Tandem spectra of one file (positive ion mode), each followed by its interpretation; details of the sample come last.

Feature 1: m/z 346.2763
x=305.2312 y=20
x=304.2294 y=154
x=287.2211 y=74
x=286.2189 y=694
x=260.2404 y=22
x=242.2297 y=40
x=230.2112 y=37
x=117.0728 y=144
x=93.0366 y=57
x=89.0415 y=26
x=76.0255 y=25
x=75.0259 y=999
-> Losses from the precursor: C3H6 to 304.2294. Candidate ion formulas, none certain: C19H40NO2S+ (82% of fragment height). Eluted at 679 s.

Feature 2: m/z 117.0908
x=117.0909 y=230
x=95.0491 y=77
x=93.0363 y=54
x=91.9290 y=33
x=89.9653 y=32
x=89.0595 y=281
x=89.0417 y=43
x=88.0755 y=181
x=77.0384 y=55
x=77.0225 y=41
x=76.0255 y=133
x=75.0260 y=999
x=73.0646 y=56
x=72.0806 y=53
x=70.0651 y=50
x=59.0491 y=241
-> Best ion formula, uncertain: C6H13O2+. Possibly formed in the source. Some main peaks are unassigned, so the spectrum may be mixed. Eluted at 679 s.

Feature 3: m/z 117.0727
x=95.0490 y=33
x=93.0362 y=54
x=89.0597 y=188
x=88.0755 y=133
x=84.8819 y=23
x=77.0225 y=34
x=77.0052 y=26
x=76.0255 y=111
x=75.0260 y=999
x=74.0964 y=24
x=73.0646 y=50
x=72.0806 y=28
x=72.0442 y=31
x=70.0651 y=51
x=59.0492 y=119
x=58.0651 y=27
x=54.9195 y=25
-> Likely formula C6H12S ([M+H]+, ion C6H13S+). A better scan would help confirm this. Confidence 0.83. Eluted at 690 s.
Annotated peaks: 75.0260 C3H7S+

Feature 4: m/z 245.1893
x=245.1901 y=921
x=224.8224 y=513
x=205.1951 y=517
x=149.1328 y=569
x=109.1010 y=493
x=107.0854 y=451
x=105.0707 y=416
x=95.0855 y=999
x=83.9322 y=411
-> Best ion formula, uncertain: C17H25O+. Confidence 0.86. Eluted at 678 s.
Annotated peaks: 245.1901 C17H25O+ (precursor); 149.1328 C11H17+; 109.1010 C8H13+; 107.0854 C8H11+; 105.0707 C8H9+; 95.0855 C7H11+
Chance of each structure for C17H24O [M+H]+: CC1=CCC(C2=CC(C)(C)CC(C=O)=C2)C1(C)C (0.12); CC1=CCC2C(CCC3C(C)=CCCC32C)C1=O (0.05); none of these (0.83)

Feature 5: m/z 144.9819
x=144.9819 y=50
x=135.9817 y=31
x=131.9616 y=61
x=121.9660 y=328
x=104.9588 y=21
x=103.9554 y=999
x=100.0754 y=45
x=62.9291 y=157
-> Reads as inorganic or metal-containing ion. Confidence 0.80. Eluted at 682 s.

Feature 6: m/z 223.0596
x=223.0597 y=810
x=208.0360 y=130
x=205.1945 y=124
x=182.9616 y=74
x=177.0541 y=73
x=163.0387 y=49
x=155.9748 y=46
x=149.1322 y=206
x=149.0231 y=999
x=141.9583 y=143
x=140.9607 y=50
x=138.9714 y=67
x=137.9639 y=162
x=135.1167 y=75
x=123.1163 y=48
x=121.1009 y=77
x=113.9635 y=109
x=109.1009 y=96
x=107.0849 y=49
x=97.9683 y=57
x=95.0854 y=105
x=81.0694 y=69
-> Likely formula C11H10O5 ([M+H]+, ion C11H11O5+). Confidence 0.73. Eluted at 683 s.
Annotated peaks: 223.0597 C11H11O5+ (precursor); 208.0360 C10H8O5+•; 177.0541 C10H9O3+; 163.0387 C9H7O3+; 149.0231 C8H5O3+; 107.0849 C8H11+
Chance of each structure for C11H10O5 [M+H]+: ethyl 2-(1,3-benzodioxol-5-yl)-2-oxoacetate, CCOC(=O)C(=O)c1ccc2c(c1)OCO2 (0.04); 2-(2-oxopropoxycarbonyl)benzoic acid, CC(=O)COC(=O)c1ccccc1C(=O)O (0.04); 2-(oxiran-2-ylmethoxycarbonyl)benzoic acid, O=C(O)c1ccccc1C(=O)OCC1CO1 (0.04); none of these (0.88)

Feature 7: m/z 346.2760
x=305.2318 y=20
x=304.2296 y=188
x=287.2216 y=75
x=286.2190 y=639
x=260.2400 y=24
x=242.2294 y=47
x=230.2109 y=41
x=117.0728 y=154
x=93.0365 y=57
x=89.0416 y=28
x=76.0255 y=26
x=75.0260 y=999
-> Losses from the precursor: C3H6 to 304.2296. Candidate ion formulas, none certain: C19H40NO2S+ (82% of fragment height). If right, neutral C19H39NO2S, [M+H]+. If C19H40NO2S+: peaks explained: 304.2296 C16H34NO2S+, 286.2190 C16H32NOS+, 230.2109 C13H28NO2+, 117.0728 C6H13S+, 93.0365 C3H9OS+, 75.0260 C3H7S+. Eluted at 689 s.

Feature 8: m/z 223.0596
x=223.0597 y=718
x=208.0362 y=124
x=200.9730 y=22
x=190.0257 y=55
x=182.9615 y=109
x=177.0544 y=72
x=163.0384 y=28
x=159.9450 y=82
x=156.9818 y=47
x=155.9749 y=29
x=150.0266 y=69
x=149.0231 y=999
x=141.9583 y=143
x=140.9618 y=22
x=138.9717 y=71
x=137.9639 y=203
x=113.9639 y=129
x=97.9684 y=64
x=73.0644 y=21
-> Likely formula C11H10O5 ([M+H]+, ion C11H11O5+). Confidence 0.76. Eluted at 693 s.
Annotated peaks: 223.0597 C11H11O5+ (precursor); 208.0362 C10H8O5+•; 177.0544 C10H9O3+; 149.0231 C8H5O3+
Chance of each structure for C11H10O5 [M+H]+: ethyl 2-(1,3-benzodioxol-5-yl)-2-oxoacetate, CCOC(=O)C(=O)c1ccc2c(c1)OCO2 (0.04); 2-(2-oxopropoxycarbonyl)benzoic acid, CC(=O)COC(=O)c1ccccc1C(=O)O (0.04); 2-(oxiran-2-ylmethoxycarbonyl)benzoic acid, O=C(O)c1ccccc1C(=O)OCC1CO1 (0.04); none of these (0.88)

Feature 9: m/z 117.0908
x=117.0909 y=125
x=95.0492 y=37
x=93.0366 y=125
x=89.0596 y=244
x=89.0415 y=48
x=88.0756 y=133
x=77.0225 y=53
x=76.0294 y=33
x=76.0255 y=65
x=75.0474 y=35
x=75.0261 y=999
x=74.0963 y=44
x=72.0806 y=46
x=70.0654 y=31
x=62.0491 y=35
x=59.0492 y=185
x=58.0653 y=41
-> Ion formula C6H13O2+; adduct and structure open. Possibly formed in the source. Some main peaks are unassigned, so the spectrum may be mixed. Eluted at 690 s.

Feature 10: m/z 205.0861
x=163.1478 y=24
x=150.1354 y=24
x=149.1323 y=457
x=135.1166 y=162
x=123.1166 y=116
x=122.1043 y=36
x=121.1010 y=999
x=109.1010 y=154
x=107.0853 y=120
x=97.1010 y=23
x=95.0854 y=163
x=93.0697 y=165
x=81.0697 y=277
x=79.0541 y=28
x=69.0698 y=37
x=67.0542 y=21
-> Best ion formula, uncertain: C12H13O3+. A better scan would help confirm this. Confidence 0.82. Eluted at 681 s.
Annotated peaks: 121.1010 C9H13+; 107.0853 C8H11+; 93.0697 C7H9+; 81.0697 C6H9+
Chance of each structure for C12H12O3 [M+H]+: 3-(acetoxymethyl)-6-methylbenzofuran, CC(=O)OCc1coc2cc(C)ccc12 (0.23); none of these (0.77)

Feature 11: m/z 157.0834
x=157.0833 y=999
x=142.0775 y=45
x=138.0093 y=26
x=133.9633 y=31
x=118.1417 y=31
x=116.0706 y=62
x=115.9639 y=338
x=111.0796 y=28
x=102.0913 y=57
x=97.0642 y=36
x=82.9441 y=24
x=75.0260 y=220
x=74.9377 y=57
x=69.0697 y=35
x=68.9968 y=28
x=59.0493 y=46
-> Ion formula C6H14NaO3+; adduct and structure open. This ion alone may not settle the call. Eluted at 679 s.

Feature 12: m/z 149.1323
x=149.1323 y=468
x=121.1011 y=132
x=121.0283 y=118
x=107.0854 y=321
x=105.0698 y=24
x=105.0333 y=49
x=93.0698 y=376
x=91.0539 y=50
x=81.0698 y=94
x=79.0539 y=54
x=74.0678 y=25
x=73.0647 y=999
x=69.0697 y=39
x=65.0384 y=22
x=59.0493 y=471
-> Ion formula C11H17+; adduct and structure open. Eluted at 690 s.

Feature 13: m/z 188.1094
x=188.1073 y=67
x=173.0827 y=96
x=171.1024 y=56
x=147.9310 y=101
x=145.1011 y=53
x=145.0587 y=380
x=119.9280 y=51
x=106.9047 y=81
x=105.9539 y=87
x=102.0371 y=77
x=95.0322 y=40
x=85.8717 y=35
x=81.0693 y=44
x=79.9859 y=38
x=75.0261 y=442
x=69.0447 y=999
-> No confident match or formula. Eluted at 685 s.

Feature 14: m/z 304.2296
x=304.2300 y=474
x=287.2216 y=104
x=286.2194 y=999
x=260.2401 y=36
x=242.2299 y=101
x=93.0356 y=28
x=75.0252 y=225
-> Losses from the precursor: H2O to 286.2194. Candidate ion formulas, none certain: C16H34NO2S+ (48% of fragment height). Eluted at 679 s.

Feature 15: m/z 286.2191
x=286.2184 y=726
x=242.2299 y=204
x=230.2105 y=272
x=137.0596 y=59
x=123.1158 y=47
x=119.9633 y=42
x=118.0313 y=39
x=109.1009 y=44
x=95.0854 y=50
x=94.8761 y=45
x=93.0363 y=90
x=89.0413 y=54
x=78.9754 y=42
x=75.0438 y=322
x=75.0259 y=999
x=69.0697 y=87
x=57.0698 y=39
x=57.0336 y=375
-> Losses from the precursor: CO2 to 242.2299. Small ions: 75.0438 C3H7O2+, 69.0697 C5H9+, 57.0336 C3H5O+. Eluted at 683 s.

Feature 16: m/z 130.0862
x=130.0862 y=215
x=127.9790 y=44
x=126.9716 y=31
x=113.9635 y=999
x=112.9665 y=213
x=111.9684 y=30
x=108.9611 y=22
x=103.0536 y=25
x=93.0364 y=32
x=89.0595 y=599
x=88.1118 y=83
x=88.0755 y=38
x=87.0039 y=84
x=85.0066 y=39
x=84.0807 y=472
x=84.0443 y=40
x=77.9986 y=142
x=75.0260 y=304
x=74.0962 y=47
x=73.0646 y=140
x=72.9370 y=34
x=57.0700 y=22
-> Ion formula C6H12NO2+; adduct and structure open. Eluted at 685 s.

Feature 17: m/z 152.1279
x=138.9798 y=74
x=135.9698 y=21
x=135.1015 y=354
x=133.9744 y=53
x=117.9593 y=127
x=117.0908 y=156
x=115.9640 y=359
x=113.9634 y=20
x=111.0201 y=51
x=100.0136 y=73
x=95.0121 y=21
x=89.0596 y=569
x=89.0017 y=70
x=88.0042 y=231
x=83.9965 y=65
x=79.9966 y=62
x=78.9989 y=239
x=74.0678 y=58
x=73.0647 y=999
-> [M+NH4]+ of C6H14O3; best candidate, uncertain: 2-(2-Ethoxyethoxy)ethanol, CCOCCOCCO. Likely class: Organooxygen compounds. Confidence 0.67. Eluted at 680 s.
Annotated peaks: 135.1015 C6H15O3+; 117.0908 C6H13O2+; 89.0596 C4H9O2+; 73.0647 C4H9O+
Chance of each structure for C6H14O3 [M+NH4]+: 2-(2-Ethoxyethoxy)ethanol, CCOCCOCCO (0.67); none of these (0.33)

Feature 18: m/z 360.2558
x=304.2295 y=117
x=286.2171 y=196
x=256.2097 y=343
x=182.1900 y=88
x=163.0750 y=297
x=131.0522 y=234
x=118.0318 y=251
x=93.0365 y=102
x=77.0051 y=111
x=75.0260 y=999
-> Candidate ion formulas, none certain: C19H38NO3S+ (91% of fragment height). If right, neutral C19H37NO3S, [M+H]+. If C19H38NO3S+: fragments: 304.2295 C16H34NO2S+, 256.2097 C15H30NS+, 182.1900 C12H24N+, 163.0750 C10H11O2+, 131.0522 C6H11OS+, 118.0318 C4H8NOS+, 93.0365 C3H9OS+, 77.0051 C2H5OS+, 75.0260 C3H7S+. Eluted at 680 s.

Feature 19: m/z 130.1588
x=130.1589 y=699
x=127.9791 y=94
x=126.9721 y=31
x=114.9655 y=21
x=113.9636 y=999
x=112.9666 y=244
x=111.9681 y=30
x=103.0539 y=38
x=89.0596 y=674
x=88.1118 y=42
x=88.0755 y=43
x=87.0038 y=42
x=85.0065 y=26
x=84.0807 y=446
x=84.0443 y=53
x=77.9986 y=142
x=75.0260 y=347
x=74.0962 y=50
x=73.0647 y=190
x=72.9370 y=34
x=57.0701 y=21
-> Best ion formula, uncertain: C8H20N+. Possibly formed in the source. Some main peaks are unassigned, so the spectrum may be mixed. Eluted at 683 s.

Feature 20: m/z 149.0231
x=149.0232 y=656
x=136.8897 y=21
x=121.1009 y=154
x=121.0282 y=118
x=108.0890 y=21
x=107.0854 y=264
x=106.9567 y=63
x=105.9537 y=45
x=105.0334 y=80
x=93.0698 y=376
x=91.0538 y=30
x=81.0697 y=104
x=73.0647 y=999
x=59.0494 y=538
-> Ion formula C8H5O3+; adduct and structure open. A better scan would help confirm this. Some main peaks are unassigned, so the spectrum may be mixed. Eluted at 692 s.

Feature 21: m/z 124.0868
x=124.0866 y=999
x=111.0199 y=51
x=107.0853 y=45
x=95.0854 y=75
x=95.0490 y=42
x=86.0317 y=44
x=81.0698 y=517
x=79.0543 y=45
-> Likely formula C6H9N3 ([M+H]+, ion C6H10N3+). Eluted at 685 s.

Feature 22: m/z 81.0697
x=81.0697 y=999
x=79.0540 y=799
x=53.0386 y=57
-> Ion formula C6H9+; adduct and structure open. Eluted at 684 s.

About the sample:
The study covers: Aspergillaceae sp., Meruliaceae sp.
Instrument: Q Exactive Plus
Material: unwetted wood shavings
Extract: 50/50 methanol/water
Data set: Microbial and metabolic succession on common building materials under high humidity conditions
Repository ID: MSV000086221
